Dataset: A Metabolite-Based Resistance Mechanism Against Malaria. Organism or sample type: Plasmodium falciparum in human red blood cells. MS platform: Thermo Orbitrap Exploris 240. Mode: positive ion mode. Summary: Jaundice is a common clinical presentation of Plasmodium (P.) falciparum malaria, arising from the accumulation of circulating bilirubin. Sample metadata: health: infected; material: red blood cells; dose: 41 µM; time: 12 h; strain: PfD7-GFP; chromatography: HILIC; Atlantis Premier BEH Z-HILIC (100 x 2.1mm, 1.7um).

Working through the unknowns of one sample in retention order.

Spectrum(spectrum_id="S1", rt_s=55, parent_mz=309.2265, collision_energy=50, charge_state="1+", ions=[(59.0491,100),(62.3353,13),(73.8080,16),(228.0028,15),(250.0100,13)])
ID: Likely formula C15H32O6 ([M+H]+, ion C15H33O6+). Estimated probability 0.72.
Peak assignments: 59.0491 = C3H7O+
Candidates for C15H32O6 [M+H]+, with the chance of each: 0.46 PPG (5), CC(O)COC(C)COC(C)COC(C)COC(C)CO; 0.54 something else

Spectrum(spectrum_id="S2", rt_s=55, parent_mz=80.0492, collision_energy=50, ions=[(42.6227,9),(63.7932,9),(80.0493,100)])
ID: Best ion formula, uncertain: C5H6N+. May be an in-source fragment.

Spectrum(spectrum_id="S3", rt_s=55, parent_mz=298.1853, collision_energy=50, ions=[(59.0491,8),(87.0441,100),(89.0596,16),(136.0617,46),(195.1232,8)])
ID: Likely formula C12H24O7 ([M+NH4]+, ion C12H28NO7+). This scan alone may not settle the call. Estimated probability 0.92.
Peak assignments: 59.0491 = C3H7O+; 87.0441 = C4H7O2+; 89.0596 = C4H9O2+; 195.1232 = C8H19O5+
Candidates for C12H24O7 [M+NH4]+, with the chance of each: 0.17 O=CCOCCOCCOCCOCCOCCO; 0.06 1,4,7,10,13,16-hexaoxacyclooctadecan-2-ol, OC1COCCOCCOCCOCCOCCO1; 0.77 something else

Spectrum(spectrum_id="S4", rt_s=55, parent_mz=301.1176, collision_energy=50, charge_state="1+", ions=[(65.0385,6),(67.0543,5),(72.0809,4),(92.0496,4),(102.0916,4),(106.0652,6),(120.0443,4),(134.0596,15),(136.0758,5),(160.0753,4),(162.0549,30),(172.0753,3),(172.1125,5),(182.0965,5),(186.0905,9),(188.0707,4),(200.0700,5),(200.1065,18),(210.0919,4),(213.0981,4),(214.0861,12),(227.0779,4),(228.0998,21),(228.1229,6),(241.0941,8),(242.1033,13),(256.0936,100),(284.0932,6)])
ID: Composition C16H17N2O4+; not identified further. Another ion of the same compound would help confirm this.

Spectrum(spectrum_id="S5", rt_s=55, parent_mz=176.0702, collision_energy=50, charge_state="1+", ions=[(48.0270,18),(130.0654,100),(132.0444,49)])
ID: Likely formula C10H9NO2 ([M+H]+, ion C10H10NO2+). Estimated probability 0.87.
Peak assignments: 130.0654 = C9H8N+; 132.0444 = C8H6NO+
Candidates for C10H9NO2 [M+H]+, with the chance of each: 0.34 Indole-3-acetic acid, O=C(O)Cc1c[nH]c2ccccc12; 0.66 something else

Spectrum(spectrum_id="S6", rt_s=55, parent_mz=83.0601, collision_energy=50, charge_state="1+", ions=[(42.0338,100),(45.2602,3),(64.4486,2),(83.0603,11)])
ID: Composition C4H7N2+; not identified further. This scan alone may not settle the call. Estimated probability 0.98.
Peak assignments: 42.0338 = C2H4N+; 83.0603 = precursor

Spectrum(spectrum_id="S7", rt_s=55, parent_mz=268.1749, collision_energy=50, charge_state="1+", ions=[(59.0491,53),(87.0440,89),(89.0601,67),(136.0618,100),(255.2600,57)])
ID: Likely formula C11H22O6 ([M+NH4]+, ion C11H26NO6+). This scan alone may not settle the call. Estimated probability 0.91.
Peak assignments: 59.0491 = C3H7O+; 87.0440 = C4H7O2+; 89.0601 = C4H9O2+
Candidates for C11H22O6 [M+NH4]+, with the chance of each: 0.29 COCCOCCOCCOCCOCC=O; 0.06 methyl 3-[2-[2-(2-methoxyethoxy)ethoxy]ethoxy]propanoate, COCCOCCOCCOCCC(=O)OC; 0.65 something else

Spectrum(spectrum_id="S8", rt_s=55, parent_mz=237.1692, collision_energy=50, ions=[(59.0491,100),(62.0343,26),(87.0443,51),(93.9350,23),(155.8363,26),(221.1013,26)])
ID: Best ion formula, uncertain: C11H25O5+. Estimated probability 0.79.
Peak assignments: 59.0491 = C3H7O+; 87.0443 = C4H7O2+

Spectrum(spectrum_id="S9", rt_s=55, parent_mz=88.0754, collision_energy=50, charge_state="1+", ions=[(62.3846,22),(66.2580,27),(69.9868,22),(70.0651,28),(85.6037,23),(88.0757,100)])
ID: Composition C4H10NO+; not identified further. This scan alone may not settle the call.

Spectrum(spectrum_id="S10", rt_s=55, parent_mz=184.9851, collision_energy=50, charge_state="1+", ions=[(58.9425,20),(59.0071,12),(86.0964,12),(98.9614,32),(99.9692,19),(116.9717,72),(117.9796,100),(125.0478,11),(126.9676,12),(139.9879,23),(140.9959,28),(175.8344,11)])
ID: Reads as inorganic or metal-containing ion. Estimated probability 0.80.

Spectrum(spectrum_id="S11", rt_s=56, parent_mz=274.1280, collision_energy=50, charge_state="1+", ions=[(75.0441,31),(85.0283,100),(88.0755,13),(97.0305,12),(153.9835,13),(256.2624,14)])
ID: [M+NH4]+ of C12H16O6; a weak lead is phenylglucoside, OCC1OC(Oc2ccccc2)C(O)C(O)C1O or something close to it. Estimated probability 0.61. The spectrum may be mixed.
Peak assignments: 75.0441 = C3H7O2+; 85.0283 = C4H5O2+
Candidates for C12H16O6 [M+NH4]+, with the chance of each: 0.61 phenylglucoside, OCC1OC(Oc2ccccc2)C(O)C(O)C1O; 0.39 something else

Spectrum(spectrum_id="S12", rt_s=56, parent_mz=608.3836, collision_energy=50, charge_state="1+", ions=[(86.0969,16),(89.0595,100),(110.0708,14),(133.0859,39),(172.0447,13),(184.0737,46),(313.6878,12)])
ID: Small ions: 133.0859 C6H13O3+, 110.0708 C5H8N3+, 89.0595 C4H9O2+. Commonly read as 133.0859 (polyethylene glycol unit), 89.0595 (polyethylene glycol unit), though other structures fit.

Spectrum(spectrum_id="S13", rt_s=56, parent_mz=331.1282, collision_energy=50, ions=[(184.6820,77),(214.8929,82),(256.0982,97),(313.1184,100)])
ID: Composition C17H19N2O5+; not identified further. May be an in-source fragment.

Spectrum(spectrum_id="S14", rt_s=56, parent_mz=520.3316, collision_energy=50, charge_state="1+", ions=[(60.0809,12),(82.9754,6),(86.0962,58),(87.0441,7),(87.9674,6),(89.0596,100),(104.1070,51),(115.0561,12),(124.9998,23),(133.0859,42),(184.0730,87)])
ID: Small ions: 133.0859 C6H13O3+, 104.1070 C5H14NO+, 89.0596 C4H9O2+, 87.0441 C4H7O2+, 86.0962 C5H12N+, 60.0809 C3H10N+. Commonly read as 133.0859 (polyethylene glycol unit), 104.1070 (choline), 89.0596 (polyethylene glycol unit), though other structures fit.

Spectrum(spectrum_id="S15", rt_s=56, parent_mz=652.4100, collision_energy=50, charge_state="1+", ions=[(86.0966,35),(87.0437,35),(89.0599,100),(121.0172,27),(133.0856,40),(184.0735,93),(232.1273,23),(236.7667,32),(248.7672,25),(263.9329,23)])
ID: Small ions: 133.0856 C6H13O3+, 89.0599 C4H9O2+, 87.0437 C4H7O2+, 86.0966 C5H12N+. Commonly read as 133.0856 (polyethylene glycol unit), 89.0599 (polyethylene glycol unit), though other structures fit.

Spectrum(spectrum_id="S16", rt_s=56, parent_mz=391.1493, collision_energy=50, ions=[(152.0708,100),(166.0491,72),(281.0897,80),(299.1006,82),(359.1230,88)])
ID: Likely formula C19H22N2O7 ([M+H]+, ion C19H23N2O7+). This scan alone may not settle the call. Estimated probability 0.84.
Peak assignments: 152.0708 = C8H10NO2+; 166.0491 = C8H8NO3+; 281.0897 = C13H15NO6+•; 299.1006 = C13H17NO7+•; 359.1230 = C18H19N2O6+

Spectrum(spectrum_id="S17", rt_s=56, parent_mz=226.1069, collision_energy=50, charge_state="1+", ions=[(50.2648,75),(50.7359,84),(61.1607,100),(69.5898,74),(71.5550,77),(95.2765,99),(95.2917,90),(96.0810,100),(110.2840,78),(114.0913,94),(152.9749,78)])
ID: Composition C11H16NO4+; not identified further. Much of the strong signal is not assigned to this ion.

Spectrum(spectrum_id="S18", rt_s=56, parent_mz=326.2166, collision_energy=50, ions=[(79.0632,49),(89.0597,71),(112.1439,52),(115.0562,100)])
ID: Best ion formula, uncertain: C14H32NO7+. This scan alone may not settle the call.

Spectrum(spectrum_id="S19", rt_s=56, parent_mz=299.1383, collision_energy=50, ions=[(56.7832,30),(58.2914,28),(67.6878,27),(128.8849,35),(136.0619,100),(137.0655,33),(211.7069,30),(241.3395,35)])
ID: Best ion formula, uncertain: C17H19N2O3+. This scan alone may not settle the call. Much of the strong signal is not assigned to this ion. The spectrum may be mixed.
